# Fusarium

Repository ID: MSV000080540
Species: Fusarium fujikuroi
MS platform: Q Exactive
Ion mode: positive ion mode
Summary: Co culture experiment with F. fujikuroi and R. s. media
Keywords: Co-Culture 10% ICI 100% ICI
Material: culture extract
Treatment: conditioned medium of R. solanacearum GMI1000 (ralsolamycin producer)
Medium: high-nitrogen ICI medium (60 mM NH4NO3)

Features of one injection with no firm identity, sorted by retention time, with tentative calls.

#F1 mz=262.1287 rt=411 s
120.0813 100
144.0447 56
91.0551 41 C7H7+
86.0608 34
145.0494 22
129.0551 21 C6H9O3+
101.0605 20 C5H9O2+
73.0658 20 C4H9O+
69.0709 14 C5H9+
115.0759 13 C6H11O2+
143.0707 13
121.0846 13
229.1071 13
117.0550 12 C5H9O3+
114.0555 11
105.0706 10 C8H9+
233.1289 9
215.1174 8
111.0445 7 C6H7O2+
190.0502 6
107.0499 6 C7H7O+
70.0662 6
Call: Tentative composition C11H20NO6+. A better scan would help confirm this.

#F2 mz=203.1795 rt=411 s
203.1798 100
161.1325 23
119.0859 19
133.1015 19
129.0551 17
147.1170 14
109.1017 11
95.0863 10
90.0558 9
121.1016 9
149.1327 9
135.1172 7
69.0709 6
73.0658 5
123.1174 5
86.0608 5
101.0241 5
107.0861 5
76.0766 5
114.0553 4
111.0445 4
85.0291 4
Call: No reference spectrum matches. Formula: undetermined. Losses from the precursor: C3H6 to 161.1325, C4H8 to 147.1170, C5H8 to 135.1172. Fragments with one fitting formula: 161.1325 C12H17+, 149.1327 C11H17+, 147.1170 C11H15+, 135.1172 C10H15+, 133.1015 C10H13+, 123.1174 C9H15+, 121.1016 C9H13+, 119.0859 C9H11+, 109.1017 C8H13+, 107.0861 C8H11+, 95.0863 C7H11+.

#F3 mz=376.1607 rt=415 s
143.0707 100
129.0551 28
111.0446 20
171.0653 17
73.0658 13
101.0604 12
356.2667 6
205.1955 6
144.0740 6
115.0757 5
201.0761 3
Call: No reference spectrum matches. Candidate ion formulas, none certain: C16H26NO9+ 0.50; C17H30NO4S2+ 0.24. Fragments with one fitting formula: 129.0551 C6H9O3+, 115.0757 C6H11O2+, 111.0446 C6H7O2+, 101.0604 C5H9O2+.

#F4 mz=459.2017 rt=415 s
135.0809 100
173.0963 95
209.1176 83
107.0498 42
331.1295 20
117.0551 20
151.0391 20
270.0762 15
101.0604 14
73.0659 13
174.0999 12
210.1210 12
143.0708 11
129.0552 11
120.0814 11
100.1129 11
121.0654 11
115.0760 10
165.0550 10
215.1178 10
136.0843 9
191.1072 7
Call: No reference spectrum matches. Candidate ion formulas, none certain: C26H27N4O4+ 0.14. Fragments with one fitting formula: 135.0809 C9H11O+, 129.0552 C6H9O3+, 121.0654 C8H9O+, 120.0814 C8H10N+, 117.0551 C5H9O3+, 115.0760 C6H11O2+, 107.0498 C7H7O+, 101.0604 C5H9O2+, 100.1129 C6H14N+.

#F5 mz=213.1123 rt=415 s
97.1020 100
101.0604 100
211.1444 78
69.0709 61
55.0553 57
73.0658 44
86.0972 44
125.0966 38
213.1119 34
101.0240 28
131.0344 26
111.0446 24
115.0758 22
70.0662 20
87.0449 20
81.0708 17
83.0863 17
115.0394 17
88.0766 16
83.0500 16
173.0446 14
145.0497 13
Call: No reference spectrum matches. Formula: undetermined. Losses from the precursor: C5H8 to 145.0497, C5H8O4 to 81.0708. Fragments with one fitting formula: 131.0344 C5H7O4+, 125.0966 C8H13O+, 115.0758 C6H11O2+, 115.0394 C5H7O3+, 111.0446 C6H7O2+, 101.0604 C5H9O2+, 101.0240 C4H5O3+, 97.1020 C7H13+, 88.0766 C4H10NO+, 87.0449 C4H7O2+, 83.0863 C6H11+, 83.0500 C5H7O+, 81.0708 C6H9+.

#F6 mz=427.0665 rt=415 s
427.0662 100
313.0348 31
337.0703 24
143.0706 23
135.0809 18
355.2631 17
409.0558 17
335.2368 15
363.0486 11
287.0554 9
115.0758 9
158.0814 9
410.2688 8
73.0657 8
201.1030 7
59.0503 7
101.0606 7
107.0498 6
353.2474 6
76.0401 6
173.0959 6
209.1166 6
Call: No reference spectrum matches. Formula: undetermined. Fragments with one fitting formula: 135.0809 C9H11O+, 115.0758 C6H11O2+, 107.0498 C7H7O+, 101.0606 C5H9O2+, 76.0401 C2H6NO2+, 73.0657 C4H9O+.

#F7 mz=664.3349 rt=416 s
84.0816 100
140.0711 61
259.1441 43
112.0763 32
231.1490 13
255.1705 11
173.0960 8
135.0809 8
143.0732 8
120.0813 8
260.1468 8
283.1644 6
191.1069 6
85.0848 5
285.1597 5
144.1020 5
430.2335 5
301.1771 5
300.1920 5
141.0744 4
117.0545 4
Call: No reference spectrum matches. Formula: undetermined. Fragments with one fitting formula: 140.0711 C7H10NO2+, 135.0809 C9H11O+, 120.0813 C8H10N+, 112.0763 C6H10NO+, 84.0816 C5H10N+. Often a marker: 84.0816 (lysine or pipecolate immonium); isomers are possible.

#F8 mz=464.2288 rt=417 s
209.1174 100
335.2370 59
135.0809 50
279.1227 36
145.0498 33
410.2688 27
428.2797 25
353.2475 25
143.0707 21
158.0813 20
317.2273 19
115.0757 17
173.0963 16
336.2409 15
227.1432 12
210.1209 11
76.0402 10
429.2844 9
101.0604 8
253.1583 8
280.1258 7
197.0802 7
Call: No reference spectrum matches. Formula: undetermined. Fragments with one fitting formula: 135.0809 C9H11O+, 115.0757 C6H11O2+, 101.0604 C5H9O2+, 76.0402 C2H6NO2+.

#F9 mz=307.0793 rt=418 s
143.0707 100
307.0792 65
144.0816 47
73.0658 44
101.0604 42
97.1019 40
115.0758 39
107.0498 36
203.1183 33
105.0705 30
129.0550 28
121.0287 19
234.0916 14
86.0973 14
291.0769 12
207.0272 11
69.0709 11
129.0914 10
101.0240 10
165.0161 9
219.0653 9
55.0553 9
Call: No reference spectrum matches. Formula: undetermined. Fragments with one fitting formula: 144.0816 C10H10N+, 129.0914 C7H13O2+, 129.0550 C6H9O3+, 115.0758 C6H11O2+, 107.0498 C7H7O+, 105.0705 C8H9+, 101.0604 C5H9O2+, 101.0240 C4H5O3+, 97.1019 C7H13+, 86.0973 C5H12N+.

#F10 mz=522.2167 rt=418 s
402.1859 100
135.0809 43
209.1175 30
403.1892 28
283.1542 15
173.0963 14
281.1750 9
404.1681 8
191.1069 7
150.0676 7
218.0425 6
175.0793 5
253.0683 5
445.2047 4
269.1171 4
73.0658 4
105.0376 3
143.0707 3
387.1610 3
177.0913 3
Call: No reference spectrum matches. Formula: undetermined. Fragments with one fitting formula: 135.0809 C9H11O+.

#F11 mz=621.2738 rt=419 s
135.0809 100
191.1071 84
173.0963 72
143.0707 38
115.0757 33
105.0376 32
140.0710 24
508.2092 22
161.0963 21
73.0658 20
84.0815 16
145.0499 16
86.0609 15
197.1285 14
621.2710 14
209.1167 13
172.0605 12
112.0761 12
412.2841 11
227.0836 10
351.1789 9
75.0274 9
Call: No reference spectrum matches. Formula: undetermined. Fragments with one fitting formula: 140.0710 C7H10NO2+, 135.0809 C9H11O+, 115.0757 C6H11O2+, 112.0761 C6H10NO+, 86.0609 C4H8NO+, 84.0815 C5H10N+. Often a marker: 84.0815 (lysine or pipecolate immonium); isomers are possible.

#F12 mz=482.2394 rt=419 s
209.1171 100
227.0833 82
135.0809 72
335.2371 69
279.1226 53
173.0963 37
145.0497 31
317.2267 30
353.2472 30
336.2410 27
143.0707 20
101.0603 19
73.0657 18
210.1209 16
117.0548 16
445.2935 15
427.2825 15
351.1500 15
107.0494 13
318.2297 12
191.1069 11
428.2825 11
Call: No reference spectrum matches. Formula: undetermined. Fragments with one fitting formula: 135.0809 C9H11O+, 117.0548 C5H9O3+, 107.0494 C7H7O+, 101.0603 C5H9O2+, 73.0657 C4H9O+.

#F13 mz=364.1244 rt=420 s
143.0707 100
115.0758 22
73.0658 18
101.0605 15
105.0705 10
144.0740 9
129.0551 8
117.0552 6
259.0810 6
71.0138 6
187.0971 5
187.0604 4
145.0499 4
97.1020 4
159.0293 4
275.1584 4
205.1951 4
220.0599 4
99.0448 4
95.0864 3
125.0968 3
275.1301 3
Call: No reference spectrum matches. Candidate ion formulas, none certain: C14H22NO10+ 0.29. Fragments with one fitting formula: 129.0551 C6H9O3+, 117.0552 C5H9O3+, 115.0758 C6H11O2+, 105.0705 C8H9+, 101.0605 C5H9O2+.

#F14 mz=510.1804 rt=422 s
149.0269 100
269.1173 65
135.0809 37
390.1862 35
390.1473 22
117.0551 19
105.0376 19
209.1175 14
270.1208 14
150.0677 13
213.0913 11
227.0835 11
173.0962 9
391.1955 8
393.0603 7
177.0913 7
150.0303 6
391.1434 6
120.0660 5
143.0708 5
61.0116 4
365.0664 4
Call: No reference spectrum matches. Formula: undetermined. Fragments with one fitting formula: 135.0809 C9H11O+, 117.0551 C5H9O3+.

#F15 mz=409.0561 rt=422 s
391.0448 100 C21H11O8+
363.0499 96 C20H11O7+
392.0481 25
364.0534 21
143.0707 14
335.0551 6 C19H11O6+
409.0551 6 C21H13O9+ precursor
115.0758 5
365.0602 4
73.0658 4
393.0503 4
337.0706 4
Call: C21H13O9+; most likely C21H12O9 as [M+H]+. No structure assigned.

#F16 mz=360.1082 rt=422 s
325.0709 100 C18H13O6+
301.0709 30 C16H13O6+
326.0742 23
143.0706 21
310.0473 19 C17H10O6+•
115.0758 11 C6H11O2+
129.0551 10 C6H9O3+
111.0446 9 C6H7O2+
73.0658 9 C4H9O+
287.1393 8
101.0605 7 C5H9O2+
181.0861 6 C10H13O3+
302.0737 5
70.0662 4
297.0756 4
327.0767 4
171.0655 4
311.0503 4
139.0756 3
241.1338 3
Call: Tentative composition C18H18NO7+.

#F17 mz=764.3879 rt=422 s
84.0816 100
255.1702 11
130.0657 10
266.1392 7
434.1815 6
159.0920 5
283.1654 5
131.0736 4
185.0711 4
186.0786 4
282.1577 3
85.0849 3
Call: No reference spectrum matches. Formula: undetermined. Fragments with one fitting formula: 130.0657 C9H8N+, 84.0816 C5H10N+. Often a marker: 84.0816 (lysine or pipecolate immonium); isomers are possible.

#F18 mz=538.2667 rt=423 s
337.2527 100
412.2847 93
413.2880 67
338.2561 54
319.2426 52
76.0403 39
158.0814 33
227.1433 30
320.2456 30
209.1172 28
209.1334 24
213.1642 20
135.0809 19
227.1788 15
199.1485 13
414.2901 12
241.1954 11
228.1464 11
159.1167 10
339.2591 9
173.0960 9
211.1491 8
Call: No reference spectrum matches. Formula: undetermined. Fragments with one fitting formula: 159.1167 C12H15+, 135.0809 C9H11O+, 76.0403 C2H6NO2+.

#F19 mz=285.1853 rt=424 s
123.0446 100 C7H7O2+
285.1848 33 C19H25O2+ precursor
175.0757 20 C11H11O2+
115.0757 13 C6H11O2+
105.0706 12 C8H9+
101.0604 12 C5H9O2+
198.1128 12
163.1483 11 C12H19+
149.1328 10 C11H17+
73.0658 10 C4H9O+
163.0755 9 C10H11O2+
229.1216 8
100.0763 8
155.0703 8
95.0865 8 C7H11+
124.0481 7
189.0914 7 C12H13O2+
109.1017 7 C8H13+
144.0656 7
215.1072 7 C14H15O2+
137.0600 7 C8H9O2+
161.1326 6 C12H17+
Call: Tentative composition C19H25O2+. A better scan would help confirm this.

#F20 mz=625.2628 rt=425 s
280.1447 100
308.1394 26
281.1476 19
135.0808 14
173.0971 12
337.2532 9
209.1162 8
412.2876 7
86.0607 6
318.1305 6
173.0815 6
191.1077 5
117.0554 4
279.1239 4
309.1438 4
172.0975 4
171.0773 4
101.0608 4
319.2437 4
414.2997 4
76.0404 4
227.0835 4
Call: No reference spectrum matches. Formula: undetermined. Fragments with one fitting formula: 173.0815 C8H13O4+, 135.0808 C9H11O+, 86.0607 C4H8NO+.

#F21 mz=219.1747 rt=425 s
219.1745 100 C15H23O+ precursor
91.0551 40 C7H7+
101.0604 37
135.1172 32 C10H15+
205.1590 32 C14H21O+
73.0658 29 C4H9O+
107.0498 28 C7H7O+
203.1797 21
121.0288 20
69.0709 19 C5H9+
123.1173 12 C9H15+
161.1326 11 C12H17+
131.0860 11 C10H11+
159.1169 11 C12H15+
86.0608 11
115.0757 10
133.1016 9 C10H13+
109.1017 9 C8H13+
95.0863 8 C7H11+
119.0859 8 C9H11+
147.1170 7 C11H15+
87.0642 7
Call: Tentative composition C15H23O+.

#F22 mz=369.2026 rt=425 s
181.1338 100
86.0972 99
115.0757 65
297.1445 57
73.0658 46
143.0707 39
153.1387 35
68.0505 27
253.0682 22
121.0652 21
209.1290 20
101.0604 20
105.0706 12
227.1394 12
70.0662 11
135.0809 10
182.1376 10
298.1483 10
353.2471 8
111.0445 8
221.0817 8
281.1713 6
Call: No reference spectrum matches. Candidate ion formulas, none certain: C18H29N2O6+ 0.09. Fragments with one fitting formula: 153.1387 C9H17N2+, 135.0809 C9H11O+, 121.0652 C8H9O+, 115.0757 C6H11O2+, 111.0445 C6H7O2+, 105.0706 C8H9+, 101.0604 C5H9O2+, 86.0972 C5H12N+. Often a marker: 86.0972 (leucine or isoleucine immonium); isomers are possible.
